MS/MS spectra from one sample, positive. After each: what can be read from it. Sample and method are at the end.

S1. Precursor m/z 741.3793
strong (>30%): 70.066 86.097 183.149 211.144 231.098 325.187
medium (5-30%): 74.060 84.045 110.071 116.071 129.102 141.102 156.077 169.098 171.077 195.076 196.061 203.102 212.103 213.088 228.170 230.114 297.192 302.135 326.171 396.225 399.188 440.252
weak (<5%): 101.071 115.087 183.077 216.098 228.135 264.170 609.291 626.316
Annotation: Likely formula C32H52N8O12 ([M+H]+, ion C32H53N8O12+). RT 145 s.
Peaks:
396.225 = C18H30N5O5+
326.171 = C15H24N3O5+
302.135 = C12H20N3O6+
231.098 = C9H15N2O5+
230.114 = C9H16N3O4+
228.170 = C11H22N3O2+
212.103 = C9H14N3O3+
211.144 = C11H19N2O2+
203.102 = C8H15N2O4+
196.061 = C9H10NO4+
195.076 = C9H11N2O3+
183.149 = C10H19N2O+
183.077 = C8H11N2O3+
171.077 = C7H11N2O3+
169.098 = C8H13N2O2+
156.077 = C6H10N3O2+
141.102 = C7H13N2O+
116.071 = C5H10NO2+
110.071 = C5H8N3+
86.097 = C5H12N+
84.045 = C4H6NO+
74.060 = C3H8NO+
70.066 = C4H8N+
Ranked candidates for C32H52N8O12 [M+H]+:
12% CC(C)CC(NC(=O)C1CCCN1C(=O)C(C)NC(=O)C(CCC(=O)O)NC(=O)C(N)C(C)O)C(=O)NC(CC(N)=O)C(=O)N1CCCC1C(=O)O (in silico)
88% not listed

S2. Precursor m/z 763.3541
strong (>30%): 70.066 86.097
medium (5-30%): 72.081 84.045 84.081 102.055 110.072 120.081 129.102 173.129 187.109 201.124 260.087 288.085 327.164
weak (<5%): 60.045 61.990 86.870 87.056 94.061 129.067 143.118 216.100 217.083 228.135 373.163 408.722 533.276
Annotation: Tentative composition C31H52N10NaO9S+. This ion alone may not settle the call. RT 148 s.
Peaks:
201.124 = C9H17N2O3+
173.129 = C8H17N2O2+
143.118 = C7H15N2O+
120.081 = C8H10N+
110.072 = C5H8N3+
102.055 = C4H8NO2+
87.056 = C3H7N2O+
86.097 = C5H12N+
84.081 = C5H10N+
84.045 = C4H6NO+
72.081 = C4H10N+
70.066 = C4H8N+
60.045 = C2H6NO+

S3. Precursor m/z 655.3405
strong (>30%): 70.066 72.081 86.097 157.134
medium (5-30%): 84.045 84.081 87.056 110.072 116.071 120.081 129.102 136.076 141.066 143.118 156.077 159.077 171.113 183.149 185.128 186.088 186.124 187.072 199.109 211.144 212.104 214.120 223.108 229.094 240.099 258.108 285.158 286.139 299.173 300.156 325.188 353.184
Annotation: Likely formula C28H46N8O10 ([M+H]+, ion C28H47N8O10+). RT 148 s.
Peaks:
300.156 = C13H22N3O5+
285.158 = C13H17N8+
258.108 = C10H16N3O5+
223.108 = C11H15N2O3+
212.104 = C9H14N3O3+
211.144 = C11H19N2O2+
199.109 = C9H15N2O3+
187.072 = C7H11N2O4+
186.124 = C8H16N3O2+
186.088 = C7H12N3O3+
185.128 = C9H17N2O2+
183.149 = C10H19N2O+
171.113 = C8H15N2O2+
159.077 = C6H11N2O3+
157.134 = C8H17N2O+
156.077 = C6H10N3O2+
143.118 = C7H15N2O+
141.066 = C6H9N2O2+
136.076 = C8H10NO+
120.081 = C8H10N+
116.071 = C5H10NO2+
110.072 = C5H8N3+
87.056 = C3H7N2O+
86.097 = C5H12N+
84.081 = C5H10N+
84.045 = C4H6NO+
72.081 = C4H10N+
70.066 = C4H8N+

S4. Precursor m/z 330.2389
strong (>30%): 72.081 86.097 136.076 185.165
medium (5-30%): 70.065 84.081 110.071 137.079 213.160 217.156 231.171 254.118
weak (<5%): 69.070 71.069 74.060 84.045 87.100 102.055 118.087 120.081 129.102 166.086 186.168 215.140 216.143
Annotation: Likely formula C16H31N3O4 ([M+H]+, ion C16H32N3O4+). RT 143 s.
Peaks:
231.171 = C11H23N2O3+
217.156 = C10H21N2O3+
213.160 = C11H21N2O2+
185.165 = C10H21N2O+
136.076 = C8H10NO+
120.081 = C8H10N+
110.071 = C5H8N3+
86.097 = C5H12N+
84.081 = C5H10N+
72.081 = C4H10N+
70.065 = C4H8N+
Ranked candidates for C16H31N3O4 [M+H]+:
11% Leu-Val-Val, CC(C)CC(N)C(=O)NC(C(=O)NC(C(=O)O)C(C)C)C(C)C
5% Ile-Val-Val, CCC(C)C(N)C(=O)NC(C(=O)NC(C(=O)O)C(C)C)C(C)C
5% Val-Ile-Val, CCC(C)C(NC(=O)C(N)C(C)C)C(=O)NC(C(=O)O)C(C)C
3% Val-Leu-Val, CC(C)CC(NC(=O)C(N)C(C)C)C(=O)NC(C(=O)O)C(C)C
76% not listed

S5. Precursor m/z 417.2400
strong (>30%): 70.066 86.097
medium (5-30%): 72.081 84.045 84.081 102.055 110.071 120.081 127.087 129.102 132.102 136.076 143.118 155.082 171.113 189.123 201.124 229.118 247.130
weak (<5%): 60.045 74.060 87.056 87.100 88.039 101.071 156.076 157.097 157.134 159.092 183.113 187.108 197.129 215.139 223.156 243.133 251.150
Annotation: Fragments with one fitting formula: 171.113 C8H15N2O2+, 155.082 C7H11N2O2+, 143.118 C7H15N2O+, 136.076 C8H10NO+, 132.102 C6H14NO2+, 127.087 C6H11N2O+, 120.081 C8H10N+, 110.071 C5H8N3+, 102.055 C4H8NO2+, 86.097 C5H12N+, 84.081 C5H10N+, 84.045 C4H6NO+, 72.081 C4H10N+, 70.066 C4H8N+. Formula candidates: C23H33N2O5+ (91% of fragment height). RT 149 s.

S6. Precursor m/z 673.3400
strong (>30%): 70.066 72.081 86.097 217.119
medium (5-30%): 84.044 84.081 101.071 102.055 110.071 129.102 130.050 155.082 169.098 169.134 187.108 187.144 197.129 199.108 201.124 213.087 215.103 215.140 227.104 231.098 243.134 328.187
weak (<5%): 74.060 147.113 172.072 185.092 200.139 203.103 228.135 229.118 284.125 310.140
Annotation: Tentative composition C29H49N6O12+. RT 148 s.
Peaks:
328.187 = C15H26N3O5+
243.134 = C11H19N2O4+
231.098 = C9H15N2O5+
217.119 = C9H17N2O4+
215.140 = C10H19N2O3+
215.103 = C9H15N2O4+
213.087 = C9H13N2O4+
201.124 = C9H17N2O3+
199.108 = C9H15N2O3+
197.129 = C10H17N2O2+
187.144 = C9H19N2O2+
187.108 = C8H15N2O3+
169.134 = C9H17N2O+
169.098 = C8H13N2O2+
155.082 = C7H11N2O2+
130.050 = C5H8NO3+
110.071 = C5H8N3+
102.055 = C4H8NO2+
101.071 = C4H9N2O+
86.097 = C5H12N+
84.081 = C5H10N+
84.044 = C4H6NO+
72.081 = C4H10N+
70.066 = C4H8N+

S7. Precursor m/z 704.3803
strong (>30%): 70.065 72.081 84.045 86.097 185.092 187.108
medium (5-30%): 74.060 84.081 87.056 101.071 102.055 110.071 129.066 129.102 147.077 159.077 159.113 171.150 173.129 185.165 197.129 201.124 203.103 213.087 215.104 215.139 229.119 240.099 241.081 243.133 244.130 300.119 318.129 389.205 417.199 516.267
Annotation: Fragments with one fitting formula: 173.129 C8H17N2O2+, 171.150 C9H19N2O+, 159.113 C7H15N2O2+, 147.077 C5H11N2O3+, 129.066 C5H9N2O2+, 110.071 C5H8N3+, 102.055 C4H8NO2+, 101.071 C4H9N2O+, 87.056 C3H7N2O+, 86.097 C5H12N+, 84.081 C5H10N+, 84.045 C4H6NO+, 74.060 C3H8NO+, 72.081 C4H10N+, 70.065 C4H8N+. RT 147 s.

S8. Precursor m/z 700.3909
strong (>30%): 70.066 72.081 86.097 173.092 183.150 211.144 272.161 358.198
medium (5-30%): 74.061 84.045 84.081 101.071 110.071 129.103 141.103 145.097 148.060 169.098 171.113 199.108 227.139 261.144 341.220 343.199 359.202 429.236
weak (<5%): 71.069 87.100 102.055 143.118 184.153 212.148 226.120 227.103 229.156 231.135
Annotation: Likely formula C31H53N7O11 ([M+H]+, ion C31H54N7O11+). RT 150 s.
Peaks:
429.236 = C19H33N4O7+
343.199 = C15H27N4O5+
341.220 = C16H29N4O4+
272.161 = C12H22N3O4+
261.144 = C11H21N2O5+
227.139 = C11H19N2O3+
226.120 = C10H16N3O3+
211.144 = C11H19N2O2+
199.108 = C9H15N2O3+
183.150 = C10H19N2O+
173.092 = C7H13N2O3+
171.113 = C8H15N2O2+
169.098 = C8H13N2O2+
148.060 = C5H10NO4+
145.097 = C6H13N2O2+
143.118 = C7H15N2O+
141.103 = C7H13N2O+
110.071 = C5H8N3+
102.055 = C4H8NO2+
101.071 = C4H9N2O+
86.097 = C5H12N+
84.081 = C5H10N+
84.045 = C4H6NO+
74.061 = C3H8NO+
72.081 = C4H10N+
70.066 = C4H8N+
Ranked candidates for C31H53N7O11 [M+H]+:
13% CC(C)CC(NC(=O)C1CCCN1C(=O)C(C)NC(=O)C(NC(=O)C(C)NC(=O)C(N)C(C)O)C(C)C)C(=O)NC(CCC(=O)O)C(=O)O (in silico)
87% not listed

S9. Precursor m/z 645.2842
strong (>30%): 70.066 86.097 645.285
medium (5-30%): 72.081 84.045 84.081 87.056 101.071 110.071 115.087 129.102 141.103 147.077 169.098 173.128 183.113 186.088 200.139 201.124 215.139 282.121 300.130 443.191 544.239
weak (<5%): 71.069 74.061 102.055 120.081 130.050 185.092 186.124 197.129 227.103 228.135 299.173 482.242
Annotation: Likely formula C28H42N6O10 ([M+Na]+, ion C28H42N6NaO10+). Class: Polypeptides. This ion alone may not settle the call. RT 145 s.
Peaks:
645.285 = precursor
215.139 = C10H19N2O3+
201.124 = C9H17N2O3+
200.139 = C9H18N3O2+
186.124 = C8H16N3O2+
186.088 = C7H12N3O3+
183.113 = C9H15N2O2+
173.128 = C8H17N2O2+
169.098 = C8H13N2O2+
147.077 = C5H11N2O3+
141.103 = C7H13N2O+
120.081 = C8H10N+
115.087 = C5H11N2O+
110.071 = C5H8N3+
102.055 = C4H8NO2+
101.071 = C4H9N2O+
87.056 = C3H7N2O+
86.097 = C5H12N+
84.081 = C5H10N+
84.045 = C4H6NO+
74.061 = C3H8NO+
72.081 = C4H10N+
70.066 = C4H8N+

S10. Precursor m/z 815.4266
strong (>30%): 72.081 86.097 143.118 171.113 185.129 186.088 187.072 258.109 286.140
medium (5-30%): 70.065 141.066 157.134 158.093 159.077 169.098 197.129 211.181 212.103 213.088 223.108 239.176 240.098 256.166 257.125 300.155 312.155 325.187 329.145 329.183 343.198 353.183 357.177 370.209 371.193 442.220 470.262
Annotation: Fragments with one fitting formula: 171.113 C8H15N2O2+, 169.098 C8H13N2O2+, 159.077 C6H11N2O3+, 158.093 C6H12N3O2+, 157.134 C8H17N2O+, 143.118 C7H15N2O+, 141.066 C6H9N2O2+, 86.097 C5H12N+, 72.081 C4H10N+, 70.065 C4H8N+. RT 148 s.

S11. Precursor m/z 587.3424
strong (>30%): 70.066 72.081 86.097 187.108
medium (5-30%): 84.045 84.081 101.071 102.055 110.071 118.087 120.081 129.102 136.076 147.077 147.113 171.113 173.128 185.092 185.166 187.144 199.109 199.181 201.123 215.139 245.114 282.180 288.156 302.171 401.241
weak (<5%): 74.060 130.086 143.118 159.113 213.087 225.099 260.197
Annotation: Likely formula C26H46N6O9 ([M+H]+, ion C26H47N6O9+). This scan alone may not settle the call. RT 146 s.
Peaks:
401.241 = C18H33N4O6+
302.171 = C13H24N3O5+
288.156 = C12H22N3O5+
260.197 = C12H26N3O3+
225.099 = C9H13N4O3+
215.139 = C10H19N2O3+
213.087 = C9H13N2O4+
201.123 = C9H17N2O3+
199.181 = C11H23N2O+
199.109 = C9H15N2O3+
187.144 = C9H19N2O2+
187.108 = C8H15N2O3+
185.166 = C10H21N2O+
185.092 = C8H13N2O3+
173.128 = C8H17N2O2+
171.113 = C8H15N2O2+
159.113 = C7H15N2O2+
147.113 = C6H15N2O2+
147.077 = C5H11N2O3+
143.118 = C7H15N2O+
136.076 = C8H10NO+
130.086 = C6H12NO2+
120.081 = C8H10N+
118.087 = C5H12NO2+
110.071 = C5H8N3+
102.055 = C4H8NO2+
101.071 = C4H9N2O+
86.097 = C5H12N+
84.081 = C5H10N+
84.045 = C4H6NO+
74.060 = C3H8NO+
72.081 = C4H10N+
70.066 = C4H8N+

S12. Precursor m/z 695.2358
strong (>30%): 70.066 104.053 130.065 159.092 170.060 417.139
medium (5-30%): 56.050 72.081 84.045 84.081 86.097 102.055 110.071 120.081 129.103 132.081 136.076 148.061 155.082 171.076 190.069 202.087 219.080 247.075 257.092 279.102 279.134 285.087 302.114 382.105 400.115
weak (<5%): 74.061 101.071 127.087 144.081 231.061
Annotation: Likely formula C29H38N6O12S ([M+H]+, ion C29H39N6O12S+). RT 149 s.
Peaks:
279.134 = C14H19N2O4+
231.061 = C8H11N2O6+
202.087 = C12H12NO2+
190.069 = C11H12NS+
171.076 = C7H11N2O3+
159.092 = C10H11N2+
155.082 = C7H11N2O2+
148.061 = C5H10NO4+
144.081 = C10H10N+
136.076 = C8H10NO+
132.081 = C9H10N+
130.065 = C9H8N+
127.087 = C6H11N2O+
120.081 = C8H10N+
110.071 = C5H8N3+
104.053 = C4H10NS+
102.055 = C4H8NO2+
101.071 = C4H9N2O+
86.097 = C5H12N+
84.081 = C5H10N+
84.045 = C4H6NO+
74.061 = C3H8NO+
72.081 = C4H10N+
70.066 = C4H8N+
56.050 = C3H6N+
Ranked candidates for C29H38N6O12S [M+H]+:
23% CSCCC(NC(=O)C(CC(=O)O)NC(=O)C(CC(=O)O)NC(=O)C(N)Cc1c[nH]c2ccccc12)C(=O)NC(CCC(=O)O)C(=O)O (in silico)
77% not listed

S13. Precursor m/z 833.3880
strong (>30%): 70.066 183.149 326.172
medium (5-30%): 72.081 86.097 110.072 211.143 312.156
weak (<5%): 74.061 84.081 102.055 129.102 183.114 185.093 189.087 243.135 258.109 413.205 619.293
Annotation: Fragments with one fitting formula: 110.072 C5H8N3+, 86.097 C5H12N+, 72.081 C4H10N+, 70.066 C4H8N+. RT 145 s.

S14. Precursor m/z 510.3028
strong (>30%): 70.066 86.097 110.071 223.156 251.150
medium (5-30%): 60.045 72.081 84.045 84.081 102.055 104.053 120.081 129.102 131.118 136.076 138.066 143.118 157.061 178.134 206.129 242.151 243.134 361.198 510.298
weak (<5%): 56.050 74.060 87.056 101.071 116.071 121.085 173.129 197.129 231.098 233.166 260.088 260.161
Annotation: Likely formula C23H39N7O6 ([M+H]+, ion C23H40N7O6+). This scan alone may not settle the call. RT 149 s.
Peaks:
510.298 = precursor
361.198 = C17H25N6O3+
260.088 = C9H14N3O6+
243.134 = C11H19N2O4+
242.151 = C11H20N3O3+
233.166 = C14H21N2O+
223.156 = C11H19N4O+
206.129 = C11H16N3O+
197.129 = C10H17N2O2+
178.134 = C10H16N3+
173.129 = C8H17N2O2+
157.061 = C6H9N2O3+
143.118 = C7H15N2O+
138.066 = C6H8N3O+
136.076 = C8H10NO+
131.118 = C6H15N2O+
120.081 = C8H10N+
110.071 = C5H8N3+
102.055 = C4H8NO2+
101.071 = C4H9N2O+
87.056 = C3H7N2O+
86.097 = C5H12N+
84.081 = C5H10N+
84.045 = C4H6NO+
74.060 = C3H8NO+
72.081 = C4H10N+
70.066 = C4H8N+
60.045 = C2H6NO+

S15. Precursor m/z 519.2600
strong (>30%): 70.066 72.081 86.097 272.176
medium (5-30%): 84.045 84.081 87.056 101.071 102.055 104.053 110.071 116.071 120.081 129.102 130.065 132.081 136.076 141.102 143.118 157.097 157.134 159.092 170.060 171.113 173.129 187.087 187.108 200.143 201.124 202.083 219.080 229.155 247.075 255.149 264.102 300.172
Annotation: Fragments with one fitting formula: 171.113 C8H15N2O2+, 159.092 C10H11N2+, 157.134 C8H17N2O+, 157.097 C7H13N2O2+, 143.118 C7H15N2O+, 136.076 C8H10NO+, 132.081 C9H10N+, 130.065 C9H8N+, 120.081 C8H10N+, 116.071 C5H10NO2+, 110.071 C5H8N3+, 102.055 C4H8NO2+, 101.071 C4H9N2O+, 87.056 C3H7N2O+, 86.097 C5H12N+, 84.081 C5H10N+, 84.045 C4H6NO+, 72.081 C4H10N+, 70.066 C4H8N+. Formula candidates: C29H35N4O5+ (100% of fragment height). RT 145 s.

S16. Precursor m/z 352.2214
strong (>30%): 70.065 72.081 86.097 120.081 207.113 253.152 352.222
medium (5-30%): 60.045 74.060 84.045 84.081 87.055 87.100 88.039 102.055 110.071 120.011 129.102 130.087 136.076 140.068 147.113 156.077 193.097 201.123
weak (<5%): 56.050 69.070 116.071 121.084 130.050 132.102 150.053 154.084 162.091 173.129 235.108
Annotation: Likely formula C16H31N3O4 ([M+Na]+, ion C16H31N3NaO4+). RT 143 s.
Peaks:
352.222 = precursor
253.152 = C11H22N2NaO3+
201.123 = C9H17N2O3+
193.097 = C10H13N2O2+
173.129 = C8H17N2O2+
162.091 = C10H12NO+
156.077 = C6H10N3O2+
154.084 = C6H13NNaO2+
150.053 = C6H9NNaO2+
147.113 = C6H15N2O2+
140.068 = C5H11NNaO2+
136.076 = C8H10NO+
132.102 = C6H14NO2+
130.087 = C6H12NO2+
130.050 = C5H8NO3+
120.081 = C8H10N+
116.071 = C5H10NO2+
110.071 = C5H8N3+
102.055 = C4H8NO2+
88.039 = C3H6NO2+
87.055 = C3H7N2O+
86.097 = C5H12N+
84.081 = C5H10N+
84.045 = C4H6NO+
74.060 = C3H8NO+
72.081 = C4H10N+
70.065 = C4H8N+
69.070 = C5H9+
60.045 = C2H6NO+
56.050 = C3H6N+

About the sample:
Organism: Mus musculus
Mass spectrometer: Q Exactive
Extract: methanol-water (1:1)
Method: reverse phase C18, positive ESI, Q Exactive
Study: ABX 3D Mouse Plates 1-16
Keywords: 3DMouse
MassIVE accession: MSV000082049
